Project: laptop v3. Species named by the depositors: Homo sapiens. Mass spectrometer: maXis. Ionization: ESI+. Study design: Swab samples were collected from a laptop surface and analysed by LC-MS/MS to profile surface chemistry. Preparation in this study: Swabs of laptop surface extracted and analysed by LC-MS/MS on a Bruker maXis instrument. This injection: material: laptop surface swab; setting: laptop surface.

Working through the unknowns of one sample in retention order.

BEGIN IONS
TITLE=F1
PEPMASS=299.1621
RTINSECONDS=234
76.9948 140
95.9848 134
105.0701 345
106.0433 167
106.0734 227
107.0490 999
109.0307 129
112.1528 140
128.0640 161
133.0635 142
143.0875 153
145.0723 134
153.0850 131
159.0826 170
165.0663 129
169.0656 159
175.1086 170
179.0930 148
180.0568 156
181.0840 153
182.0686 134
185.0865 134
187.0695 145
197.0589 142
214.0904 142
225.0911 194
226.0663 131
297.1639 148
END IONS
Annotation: Small ions: 105.0701 C8H9+. Formula: undetermined. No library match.

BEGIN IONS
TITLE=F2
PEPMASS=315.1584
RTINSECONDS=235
103.0534 44 C8H7+
105.0701 191 C8H9+
107.0491 999 C7H7O+
108.0519 104
115.0540 34
121.0657 26
133.0639 155 C9H9O+
134.0685 25
149.0560 22
153.0716 37
155.0864 39
165.0695 61 C13H9+
166.0772 29
181.0625 24
183.0802 26
191.0850 63
211.0756 120 C14H11O2+
212.0758 27
219.0806 34
235.0720 34
236.0800 20
244.0856 40
249.1229 33
259.1111 82
262.0988 26
277.1195 31
END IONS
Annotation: Likely formula C19H22O4 ([M+H]+, ion C19H23O4+). This scan alone may not settle the call.
Possible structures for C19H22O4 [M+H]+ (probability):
- Platyphyllonol, O=C(CCc1ccc(O)cc1)CC(O)CCc1ccc(O)cc1, p=18%
- something else, p=82%

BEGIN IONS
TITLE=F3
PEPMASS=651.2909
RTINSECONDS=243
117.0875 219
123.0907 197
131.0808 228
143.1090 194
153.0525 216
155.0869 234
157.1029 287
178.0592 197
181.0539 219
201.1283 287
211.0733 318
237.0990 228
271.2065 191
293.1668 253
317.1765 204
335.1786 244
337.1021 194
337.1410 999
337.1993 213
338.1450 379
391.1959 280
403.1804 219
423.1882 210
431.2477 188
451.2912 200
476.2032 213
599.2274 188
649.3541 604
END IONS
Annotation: The ion is C38H44NaO8+. Another ion of the same compound would help confirm this.

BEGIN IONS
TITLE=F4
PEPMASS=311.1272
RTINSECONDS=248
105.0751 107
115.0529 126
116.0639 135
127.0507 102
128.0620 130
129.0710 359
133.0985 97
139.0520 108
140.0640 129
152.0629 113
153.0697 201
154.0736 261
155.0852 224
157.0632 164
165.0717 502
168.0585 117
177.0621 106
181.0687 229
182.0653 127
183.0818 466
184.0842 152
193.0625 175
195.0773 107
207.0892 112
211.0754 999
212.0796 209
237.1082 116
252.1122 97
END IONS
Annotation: Small ions: 155.0852 C12H11+. Formula: undetermined. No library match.

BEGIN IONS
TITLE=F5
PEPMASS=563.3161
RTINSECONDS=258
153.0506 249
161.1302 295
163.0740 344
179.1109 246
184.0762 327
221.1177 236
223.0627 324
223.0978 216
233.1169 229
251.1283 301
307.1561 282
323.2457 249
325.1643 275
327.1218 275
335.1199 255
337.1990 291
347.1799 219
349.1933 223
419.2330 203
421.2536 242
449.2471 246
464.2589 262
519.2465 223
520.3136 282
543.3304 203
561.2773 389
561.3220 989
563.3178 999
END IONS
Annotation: Formula: undetermined. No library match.

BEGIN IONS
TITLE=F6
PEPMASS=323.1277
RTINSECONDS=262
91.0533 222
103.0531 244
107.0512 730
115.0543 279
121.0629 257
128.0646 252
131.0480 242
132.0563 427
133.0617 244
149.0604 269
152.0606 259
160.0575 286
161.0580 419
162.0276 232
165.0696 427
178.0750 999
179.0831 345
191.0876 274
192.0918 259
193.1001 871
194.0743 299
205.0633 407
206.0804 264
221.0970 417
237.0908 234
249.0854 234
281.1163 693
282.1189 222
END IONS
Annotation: Likely formula C20H18O4 ([M+H]+, ion C20H19O4+). Some main peaks are unassigned, so the spectrum may be mixed.

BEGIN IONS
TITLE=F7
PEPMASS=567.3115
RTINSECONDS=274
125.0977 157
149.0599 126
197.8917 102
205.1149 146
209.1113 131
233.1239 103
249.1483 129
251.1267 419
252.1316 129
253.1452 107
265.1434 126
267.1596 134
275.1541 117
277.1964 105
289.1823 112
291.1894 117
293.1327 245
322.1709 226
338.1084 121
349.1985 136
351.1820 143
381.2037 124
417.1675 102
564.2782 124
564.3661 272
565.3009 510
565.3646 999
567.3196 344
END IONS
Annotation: Formula: undetermined. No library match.

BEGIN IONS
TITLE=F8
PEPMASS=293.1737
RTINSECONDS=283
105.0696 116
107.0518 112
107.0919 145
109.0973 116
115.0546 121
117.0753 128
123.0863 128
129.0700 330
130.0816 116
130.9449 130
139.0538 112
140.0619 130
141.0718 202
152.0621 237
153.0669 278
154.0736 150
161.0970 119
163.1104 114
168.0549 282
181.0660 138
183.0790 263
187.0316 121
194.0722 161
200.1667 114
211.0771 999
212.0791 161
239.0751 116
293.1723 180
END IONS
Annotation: Small ions: 129.0700 C10H9+, 115.0546 C9H7+, 105.0696 C8H9+. Formula: undetermined. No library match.

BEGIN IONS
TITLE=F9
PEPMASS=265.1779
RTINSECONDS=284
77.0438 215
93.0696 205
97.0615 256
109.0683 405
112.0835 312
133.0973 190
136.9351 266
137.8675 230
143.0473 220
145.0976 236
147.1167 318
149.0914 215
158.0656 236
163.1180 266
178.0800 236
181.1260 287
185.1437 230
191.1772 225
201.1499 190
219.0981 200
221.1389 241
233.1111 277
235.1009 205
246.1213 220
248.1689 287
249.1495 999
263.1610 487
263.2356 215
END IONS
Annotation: Precursor loses C2H2O3 to 191.1772. Small ions: 147.1167 C11H15+, 93.0696 C7H9+. Formula: undetermined. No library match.

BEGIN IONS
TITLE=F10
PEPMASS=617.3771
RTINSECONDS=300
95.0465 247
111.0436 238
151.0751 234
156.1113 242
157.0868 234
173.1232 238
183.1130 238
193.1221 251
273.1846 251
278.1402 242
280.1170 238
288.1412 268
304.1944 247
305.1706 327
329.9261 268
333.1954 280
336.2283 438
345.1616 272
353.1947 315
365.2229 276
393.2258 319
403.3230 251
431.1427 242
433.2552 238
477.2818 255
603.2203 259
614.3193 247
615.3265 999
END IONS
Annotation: Small ions: 157.0868 C8H13O3+. Formula: undetermined. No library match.

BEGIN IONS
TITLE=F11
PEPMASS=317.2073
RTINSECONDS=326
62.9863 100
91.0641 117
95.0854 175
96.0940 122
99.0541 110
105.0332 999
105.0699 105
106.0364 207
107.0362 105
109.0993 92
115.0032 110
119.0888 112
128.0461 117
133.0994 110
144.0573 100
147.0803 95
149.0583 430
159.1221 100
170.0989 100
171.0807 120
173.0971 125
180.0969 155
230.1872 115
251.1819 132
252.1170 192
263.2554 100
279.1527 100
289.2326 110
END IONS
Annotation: Small ions: 115.0032 C4H3O4+, 105.0699 C8H9+, 95.0854 C7H11+. Formula: undetermined. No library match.

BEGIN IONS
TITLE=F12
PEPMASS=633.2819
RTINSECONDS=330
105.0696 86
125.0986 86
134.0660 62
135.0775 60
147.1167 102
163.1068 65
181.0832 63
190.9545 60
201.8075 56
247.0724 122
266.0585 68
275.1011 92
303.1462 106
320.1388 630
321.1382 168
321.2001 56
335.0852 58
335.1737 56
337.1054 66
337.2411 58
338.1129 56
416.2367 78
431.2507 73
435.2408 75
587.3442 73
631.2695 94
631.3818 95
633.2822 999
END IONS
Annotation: Small ions: 163.1068 C6H15N2O3+, 147.1167 C11H15+, 105.0696 C8H9+. Formula: undetermined. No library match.

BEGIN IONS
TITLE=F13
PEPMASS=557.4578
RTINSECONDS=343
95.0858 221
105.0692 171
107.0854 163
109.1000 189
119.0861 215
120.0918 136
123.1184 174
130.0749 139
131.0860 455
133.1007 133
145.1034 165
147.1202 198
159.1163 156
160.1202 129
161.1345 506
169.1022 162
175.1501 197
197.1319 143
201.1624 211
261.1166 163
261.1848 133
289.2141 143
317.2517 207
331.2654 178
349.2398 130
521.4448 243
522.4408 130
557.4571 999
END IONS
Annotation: Best ion formula, uncertain: C36H61O4+.

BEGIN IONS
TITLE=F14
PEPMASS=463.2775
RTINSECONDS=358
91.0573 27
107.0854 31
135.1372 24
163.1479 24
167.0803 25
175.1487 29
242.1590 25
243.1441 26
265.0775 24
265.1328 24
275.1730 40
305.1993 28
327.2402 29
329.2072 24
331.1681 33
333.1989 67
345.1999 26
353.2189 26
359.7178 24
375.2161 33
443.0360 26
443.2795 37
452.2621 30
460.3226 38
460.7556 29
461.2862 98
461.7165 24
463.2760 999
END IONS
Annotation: Small ions: 163.1479 C12H19+, 107.0854 C8H11+. Formula: undetermined. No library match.

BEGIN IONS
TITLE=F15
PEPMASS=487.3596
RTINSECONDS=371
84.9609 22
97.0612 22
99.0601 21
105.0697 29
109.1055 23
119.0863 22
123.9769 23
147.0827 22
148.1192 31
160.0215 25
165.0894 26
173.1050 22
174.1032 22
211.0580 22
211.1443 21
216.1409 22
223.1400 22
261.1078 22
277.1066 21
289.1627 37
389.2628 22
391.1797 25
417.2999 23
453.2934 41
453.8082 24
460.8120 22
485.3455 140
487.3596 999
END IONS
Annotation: Small ions: 119.0863 C9H11+, 105.0697 C8H9+. Formula: undetermined. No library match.

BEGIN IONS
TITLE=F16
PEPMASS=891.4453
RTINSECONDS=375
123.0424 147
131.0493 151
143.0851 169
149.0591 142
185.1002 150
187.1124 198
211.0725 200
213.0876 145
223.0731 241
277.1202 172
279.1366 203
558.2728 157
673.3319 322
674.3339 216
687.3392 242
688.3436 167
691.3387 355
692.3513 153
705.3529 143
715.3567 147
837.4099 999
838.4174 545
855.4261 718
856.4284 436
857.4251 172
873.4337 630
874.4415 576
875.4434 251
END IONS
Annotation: Precursor loses H2O to 873.4337, 2 H2O to 855.4261, 3 H2O to 837.4099. Small ions: 143.0851 C11H11+. Formula: undetermined. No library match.

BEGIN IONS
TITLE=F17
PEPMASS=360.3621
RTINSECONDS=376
69.0485 42
91.0546 423 C7H7+
92.0535 42
92.0688 41
97.0868 45
135.1004 50
139.0535 53
143.0090 38
156.9148 58
169.9017 53
182.1978 41
183.0711 39
204.0507 45
211.0982 46
214.1428 42
227.1290 47
232.1734 53
262.1723 48
267.2809 47
267.7298 50
268.3005 999 C18H38N+
269.3025 176
270.3083 50
281.1062 39
284.2355 46
340.2379 59
341.1923 39
360.3636 679 C25H46N+ (precursor)
END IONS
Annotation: [M]+ of C25H46N; a weak lead is Cetalkonium, CCCCCCCCCCCCCCCC[N+](C)(C)Cc1ccccc1 or something close to it. Class: Benzene and substituted derivatives. This scan alone may not settle the call.
Possible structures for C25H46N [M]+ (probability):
- Cetalkonium, CCCCCCCCCCCCCCCC[N+](C)(C)Cc1ccccc1, p=57%
- something else, p=43%

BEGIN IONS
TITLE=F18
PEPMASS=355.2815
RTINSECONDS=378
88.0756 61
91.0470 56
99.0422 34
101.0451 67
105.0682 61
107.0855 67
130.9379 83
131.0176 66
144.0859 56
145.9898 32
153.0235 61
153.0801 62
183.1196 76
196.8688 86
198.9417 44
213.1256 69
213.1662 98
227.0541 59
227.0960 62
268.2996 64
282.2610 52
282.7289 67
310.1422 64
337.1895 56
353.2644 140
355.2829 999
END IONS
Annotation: Small ions: 107.0855 C8H11+, 88.0756 C4H10NO+. Formula: undetermined. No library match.

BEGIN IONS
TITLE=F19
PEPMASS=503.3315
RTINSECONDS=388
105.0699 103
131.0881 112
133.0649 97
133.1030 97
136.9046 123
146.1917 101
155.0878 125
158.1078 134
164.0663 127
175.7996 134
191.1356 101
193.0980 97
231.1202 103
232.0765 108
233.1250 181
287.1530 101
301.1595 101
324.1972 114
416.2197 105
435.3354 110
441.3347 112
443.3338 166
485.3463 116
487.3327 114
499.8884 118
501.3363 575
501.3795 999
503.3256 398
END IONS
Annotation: Small ions: 105.0699 C8H9+. Formula: undetermined. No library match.
